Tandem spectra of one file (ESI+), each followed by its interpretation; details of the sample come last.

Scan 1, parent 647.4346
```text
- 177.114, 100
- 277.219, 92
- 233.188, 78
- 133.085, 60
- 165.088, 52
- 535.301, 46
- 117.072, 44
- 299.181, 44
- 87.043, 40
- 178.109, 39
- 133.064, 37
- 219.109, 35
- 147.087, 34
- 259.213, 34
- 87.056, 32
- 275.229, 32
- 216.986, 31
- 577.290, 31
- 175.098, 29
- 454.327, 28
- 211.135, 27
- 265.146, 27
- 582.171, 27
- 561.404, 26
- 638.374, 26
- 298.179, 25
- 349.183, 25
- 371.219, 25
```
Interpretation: Tentative composition C34H63O11+. A better scan would help confirm this. Elutes at 10.7 min.

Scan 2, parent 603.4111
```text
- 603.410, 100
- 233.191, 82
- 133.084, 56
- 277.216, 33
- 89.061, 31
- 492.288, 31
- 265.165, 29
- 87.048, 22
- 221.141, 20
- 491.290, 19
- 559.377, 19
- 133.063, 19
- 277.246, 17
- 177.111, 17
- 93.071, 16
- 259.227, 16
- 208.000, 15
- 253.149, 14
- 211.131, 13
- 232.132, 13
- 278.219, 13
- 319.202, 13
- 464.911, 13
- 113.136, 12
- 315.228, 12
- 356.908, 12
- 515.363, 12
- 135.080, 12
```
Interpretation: Main product ions: 277.216 C18H29O2+, 89.061 C4H9O2+. Tentative composition C32H59O10+. Elutes at 10.5 min.

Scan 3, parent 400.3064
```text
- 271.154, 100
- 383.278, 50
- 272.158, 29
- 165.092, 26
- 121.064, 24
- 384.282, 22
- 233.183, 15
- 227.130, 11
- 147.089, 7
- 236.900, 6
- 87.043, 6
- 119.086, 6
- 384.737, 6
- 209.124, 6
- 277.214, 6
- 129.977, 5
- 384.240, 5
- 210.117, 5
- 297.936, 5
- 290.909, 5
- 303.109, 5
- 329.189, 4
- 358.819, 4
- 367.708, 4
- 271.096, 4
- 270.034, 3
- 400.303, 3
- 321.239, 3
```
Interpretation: Tentatively Triton X-45(n=4), CC(C)(C)CC(C)(C)c1ccc(OCCOCCOCCOCCO)cc1 (C22H38O5, [M+NH4]+). A better scan would help confirm this. Confidence 0.52. Elutes at 10.7 min.
Chance of each structure for C22H38O5 [M+NH4]+: Triton X-45(n=4), CC(C)(C)CC(C)(C)c1ccc(OCCOCCOCCOCCO)cc1, p=52% | not listed, p=48%

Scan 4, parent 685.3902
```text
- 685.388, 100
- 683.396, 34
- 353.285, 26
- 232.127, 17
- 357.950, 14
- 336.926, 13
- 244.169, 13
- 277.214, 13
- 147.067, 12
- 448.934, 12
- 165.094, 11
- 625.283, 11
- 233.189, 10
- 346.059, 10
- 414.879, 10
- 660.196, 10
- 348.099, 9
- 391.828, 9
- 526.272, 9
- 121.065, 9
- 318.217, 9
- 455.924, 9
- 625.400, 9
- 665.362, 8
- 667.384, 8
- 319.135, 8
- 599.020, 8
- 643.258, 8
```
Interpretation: Tentative composition C34H62KO11+. Another ion of the same compound would help confirm this. Elutes at 10.7 min.

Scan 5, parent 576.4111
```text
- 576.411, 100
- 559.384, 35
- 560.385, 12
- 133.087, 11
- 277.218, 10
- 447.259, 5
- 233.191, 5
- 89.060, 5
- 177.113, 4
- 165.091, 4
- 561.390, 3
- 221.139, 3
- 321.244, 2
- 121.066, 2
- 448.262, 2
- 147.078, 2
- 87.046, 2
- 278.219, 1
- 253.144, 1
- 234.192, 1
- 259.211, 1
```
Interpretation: Main product ions: 559.384 C30H55O9+, 447.259 C22H39O9+, 177.113 C8H17O4+, 89.060 C4H9O2+. Likely Anapoe-X-114, CC(C)(C)CC(C)(C)c1ccc(OCCOCCOCCOCCOCCOCCOCCOCCO)cc1 (C30H54O9, [M+NH4]+). Likely class: Benzene and substituted derivatives. Confidence 0.75. Elutes at 10.8 min.
Chance of each structure for C30H54O9 [M+NH4]+: Anapoe-X-114, CC(C)(C)CC(C)(C)c1ccc(OCCOCCOCCOCCOCCOCCOCCOCCO)cc1, p=75% | CCCCCCCCc1ccc(OCCOCCOCCOCCOCCOCCOCCOCCO)cc1, p=4% | not listed, p=21%

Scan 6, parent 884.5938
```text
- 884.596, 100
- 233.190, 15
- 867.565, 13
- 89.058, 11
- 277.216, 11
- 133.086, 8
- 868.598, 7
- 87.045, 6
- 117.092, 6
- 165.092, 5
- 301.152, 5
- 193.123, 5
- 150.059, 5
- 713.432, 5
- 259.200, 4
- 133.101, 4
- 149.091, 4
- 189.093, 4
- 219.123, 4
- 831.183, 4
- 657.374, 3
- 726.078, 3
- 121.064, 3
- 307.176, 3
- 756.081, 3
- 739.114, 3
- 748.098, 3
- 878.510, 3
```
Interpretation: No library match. Formula: undetermined. Mass differences fit NH3 to 867.565. Fragments with one fitting formula: 87.045 C4H7O2+. Elutes at 10.7 min.

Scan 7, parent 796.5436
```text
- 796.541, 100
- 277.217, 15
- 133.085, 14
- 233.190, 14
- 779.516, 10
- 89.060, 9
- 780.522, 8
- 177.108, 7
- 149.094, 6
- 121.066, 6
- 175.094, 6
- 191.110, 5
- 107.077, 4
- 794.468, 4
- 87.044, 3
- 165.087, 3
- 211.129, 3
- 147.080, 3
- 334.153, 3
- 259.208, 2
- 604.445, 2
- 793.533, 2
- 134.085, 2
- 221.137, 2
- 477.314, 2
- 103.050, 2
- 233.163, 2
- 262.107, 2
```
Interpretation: Fragments: 779.516 C40H75O14+, 277.217 C18H29O2+, 149.094 C10H13O+, 89.060 C4H9O2+. [M+NH4]+ of C40H74O14; a weak lead is Triton X-100.13, CC(C)(C)CC(C)(C)c1ccc(OCCOCCOCCOCCOCCOCCOCCOCCOCCOCCOCCOCCOCCO)cc1 or something close to it. Confidence 0.51. Elutes at 10.4 min.
Chance of each structure for C40H74O14 [M+NH4]+: Triton X-100.13, CC(C)(C)CC(C)(C)c1ccc(OCCOCCOCCOCCOCCOCCOCCOCCOCCOCCOCCOCCOCCO)cc1, p=48% | CCCCCCCCc1ccc(OCCOCCOCCOCCOCCOCCOCCOCCOCCOCCOCCOCCOCCO)cc1, p=11% | not listed, p=41%

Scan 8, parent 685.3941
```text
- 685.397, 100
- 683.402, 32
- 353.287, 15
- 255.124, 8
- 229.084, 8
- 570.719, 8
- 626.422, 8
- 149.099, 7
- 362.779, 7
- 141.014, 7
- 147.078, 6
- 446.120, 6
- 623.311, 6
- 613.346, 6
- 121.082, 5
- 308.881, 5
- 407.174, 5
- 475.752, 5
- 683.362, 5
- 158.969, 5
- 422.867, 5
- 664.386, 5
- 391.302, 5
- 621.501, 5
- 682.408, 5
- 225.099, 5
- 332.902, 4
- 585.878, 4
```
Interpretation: The ion is C34H62KO11+. Another ion of the same compound would help confirm this. Elutes at 10.6 min.

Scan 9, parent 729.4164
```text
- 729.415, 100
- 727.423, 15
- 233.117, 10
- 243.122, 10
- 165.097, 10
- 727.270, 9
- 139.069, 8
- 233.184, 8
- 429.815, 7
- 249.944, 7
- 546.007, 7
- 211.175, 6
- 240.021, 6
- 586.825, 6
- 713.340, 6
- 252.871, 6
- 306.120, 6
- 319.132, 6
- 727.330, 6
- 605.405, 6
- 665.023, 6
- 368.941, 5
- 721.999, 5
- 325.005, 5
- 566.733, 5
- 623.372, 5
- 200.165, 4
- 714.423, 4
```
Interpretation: The ion is C36H66KO12+. Another ion of the same compound would help confirm this. Elutes at 10.8 min.

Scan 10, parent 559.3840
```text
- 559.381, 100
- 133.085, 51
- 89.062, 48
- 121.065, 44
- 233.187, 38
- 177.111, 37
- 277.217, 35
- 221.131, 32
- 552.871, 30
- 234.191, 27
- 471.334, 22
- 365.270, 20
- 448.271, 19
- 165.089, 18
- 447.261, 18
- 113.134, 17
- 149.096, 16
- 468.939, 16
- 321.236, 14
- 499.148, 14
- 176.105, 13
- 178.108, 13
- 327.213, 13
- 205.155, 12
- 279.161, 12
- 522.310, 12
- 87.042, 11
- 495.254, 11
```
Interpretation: Fragments: 471.334 C26H47O7+, 365.270 C22H37O4+, 277.217 C18H29O2+, 221.131 C17H17+, 177.111 C8H17O4+, 121.065 C8H9O+. Tentative composition C30H55O9+. Elutes at 10.5 min.

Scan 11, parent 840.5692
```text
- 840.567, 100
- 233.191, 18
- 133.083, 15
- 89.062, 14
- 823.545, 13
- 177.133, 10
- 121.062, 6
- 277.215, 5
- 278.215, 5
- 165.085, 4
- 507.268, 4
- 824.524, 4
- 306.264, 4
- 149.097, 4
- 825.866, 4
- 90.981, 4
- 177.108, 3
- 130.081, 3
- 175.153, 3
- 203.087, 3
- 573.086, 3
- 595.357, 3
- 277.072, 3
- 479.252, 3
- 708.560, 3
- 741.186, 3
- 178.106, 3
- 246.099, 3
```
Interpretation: Tentative composition C42H82NO15+. A better scan would help confirm this. Elutes at 10.5 min.

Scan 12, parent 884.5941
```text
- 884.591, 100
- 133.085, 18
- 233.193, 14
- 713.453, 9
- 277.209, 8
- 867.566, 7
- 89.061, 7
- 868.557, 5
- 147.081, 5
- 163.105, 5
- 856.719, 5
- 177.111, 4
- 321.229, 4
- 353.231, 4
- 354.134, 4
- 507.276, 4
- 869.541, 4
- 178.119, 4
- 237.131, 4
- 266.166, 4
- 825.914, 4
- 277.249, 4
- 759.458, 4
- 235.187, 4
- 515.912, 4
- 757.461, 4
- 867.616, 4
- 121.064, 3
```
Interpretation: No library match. Formula: undetermined. Mass differences fit NH3 to 867.566. Fragments with one fitting formula: 89.061 C4H9O2+. Possible markers: 89.061 (polyethylene glycol unit). Elutes at 10.7 min.

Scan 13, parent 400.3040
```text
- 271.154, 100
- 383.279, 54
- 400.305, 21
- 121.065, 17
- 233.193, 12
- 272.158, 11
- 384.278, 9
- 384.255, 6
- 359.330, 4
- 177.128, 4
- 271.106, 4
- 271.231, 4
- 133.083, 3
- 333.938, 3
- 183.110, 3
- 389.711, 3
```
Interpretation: Tentatively Triton X-45(n=4), CC(C)(C)CC(C)(C)c1ccc(OCCOCCOCCOCCO)cc1 (C22H38O5, [M+NH4]+). Likely class: Benzene and substituted derivatives. A better scan would help confirm this. Confidence 0.65. Elutes at 10.8 min.
Chance of each structure for C22H38O5 [M+NH4]+: Triton X-45(n=4), CC(C)(C)CC(C)(C)c1ccc(OCCOCCOCCOCCO)cc1, p=65% | not listed, p=35%

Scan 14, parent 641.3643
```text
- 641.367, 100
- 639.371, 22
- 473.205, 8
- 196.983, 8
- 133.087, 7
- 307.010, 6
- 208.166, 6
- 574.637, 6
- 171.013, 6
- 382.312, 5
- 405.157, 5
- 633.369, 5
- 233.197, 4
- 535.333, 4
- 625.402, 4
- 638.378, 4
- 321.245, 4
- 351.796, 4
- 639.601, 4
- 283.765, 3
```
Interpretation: The ion is C32H58KO10+. Another ion of the same compound would help confirm this. Elutes at 10.8 min.

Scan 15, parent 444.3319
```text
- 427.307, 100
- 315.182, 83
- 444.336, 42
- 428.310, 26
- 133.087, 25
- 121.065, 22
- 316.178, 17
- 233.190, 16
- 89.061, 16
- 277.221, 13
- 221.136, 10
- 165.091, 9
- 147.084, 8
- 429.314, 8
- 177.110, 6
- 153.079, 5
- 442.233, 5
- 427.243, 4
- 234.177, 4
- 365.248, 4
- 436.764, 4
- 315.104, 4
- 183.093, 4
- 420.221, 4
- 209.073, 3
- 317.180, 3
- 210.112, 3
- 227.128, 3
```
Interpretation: Peaks explained: 427.307 C24H43O6+, 315.182 C16H27O6+, 121.065 C8H9O+. Likely CC(C)(C)CC(C)(C)c1ccc(OCCOCCOCCOCCOCCO)cc1 (C24H42O6, [M+NH4]+). Likely class: Benzene and substituted derivatives. Confidence 0.73. Elutes at 10.4 min.
Chance of each structure for C24H42O6 [M+NH4]+: CC(C)(C)CC(C)(C)c1ccc(OCCOCCOCCOCCOCCO)cc1, p=73% | CCCCCC(C)(C)c1ccc(OCCOCCOCCOCCOCCO)cc1, p=5% | not listed, p=22%

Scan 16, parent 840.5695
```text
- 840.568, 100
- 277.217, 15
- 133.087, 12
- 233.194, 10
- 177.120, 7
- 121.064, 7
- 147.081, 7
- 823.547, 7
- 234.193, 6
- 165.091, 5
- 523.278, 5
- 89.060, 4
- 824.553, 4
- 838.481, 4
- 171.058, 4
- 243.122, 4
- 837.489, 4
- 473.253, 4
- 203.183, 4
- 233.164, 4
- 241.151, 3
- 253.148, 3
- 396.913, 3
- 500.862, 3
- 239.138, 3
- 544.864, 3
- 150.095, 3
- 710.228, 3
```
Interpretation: Tentative composition C42H82NO15+. A better scan would help confirm this. Elutes at 10.5 min.

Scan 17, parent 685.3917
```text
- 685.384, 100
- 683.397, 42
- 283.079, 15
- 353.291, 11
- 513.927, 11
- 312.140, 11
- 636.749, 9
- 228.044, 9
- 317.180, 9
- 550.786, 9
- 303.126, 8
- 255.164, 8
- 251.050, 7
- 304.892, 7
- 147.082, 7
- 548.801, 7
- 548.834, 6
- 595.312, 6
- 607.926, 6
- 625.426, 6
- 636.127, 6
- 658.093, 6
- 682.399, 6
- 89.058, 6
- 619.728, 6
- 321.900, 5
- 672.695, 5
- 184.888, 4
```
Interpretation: Tentative composition C34H62KO11+. Another ion of the same compound would help confirm this. Elutes at 10.8 min.

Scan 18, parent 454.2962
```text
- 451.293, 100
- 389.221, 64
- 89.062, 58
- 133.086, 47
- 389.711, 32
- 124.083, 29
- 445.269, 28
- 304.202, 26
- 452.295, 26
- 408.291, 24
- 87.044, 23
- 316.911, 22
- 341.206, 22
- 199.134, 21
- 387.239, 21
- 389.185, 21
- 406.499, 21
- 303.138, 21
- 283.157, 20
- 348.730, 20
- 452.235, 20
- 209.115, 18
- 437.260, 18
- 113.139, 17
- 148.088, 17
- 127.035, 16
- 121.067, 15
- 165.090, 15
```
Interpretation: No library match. Formula: undetermined. Mass differences fit CH2O2 to 408.291. Fragments with one fitting formula: 87.044 C4H7O2+. Elutes at 10.6 min.

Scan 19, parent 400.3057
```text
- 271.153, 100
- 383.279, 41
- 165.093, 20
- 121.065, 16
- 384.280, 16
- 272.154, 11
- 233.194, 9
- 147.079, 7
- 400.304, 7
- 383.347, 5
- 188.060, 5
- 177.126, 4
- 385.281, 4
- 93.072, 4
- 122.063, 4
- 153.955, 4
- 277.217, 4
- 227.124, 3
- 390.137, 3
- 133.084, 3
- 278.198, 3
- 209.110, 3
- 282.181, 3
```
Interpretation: Fragment formulas: 383.279 C22H39O5+, 271.153 C14H23O5+, 121.065 C8H9O+. Tentatively Triton X-45(n=4), CC(C)(C)CC(C)(C)c1ccc(OCCOCCOCCOCCO)cc1 (C22H38O5, [M+NH4]+). Likely class: Benzene and substituted derivatives. Confidence 0.65. Elutes at 10.7 min.
Chance of each structure for C22H38O5 [M+NH4]+: Triton X-45(n=4), CC(C)(C)CC(C)(C)c1ccc(OCCOCCOCCOCCO)cc1, p=65% | CCCCCC(C)(C)c1ccc(OCCOCCOCCOCCO)cc1, p=3% | not listed, p=32%

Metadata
Organism or sample type: Citrus sinensis
Acquired on: maXis 4G
Run details: extract: ethanol (100%); material: leaf
Dataset: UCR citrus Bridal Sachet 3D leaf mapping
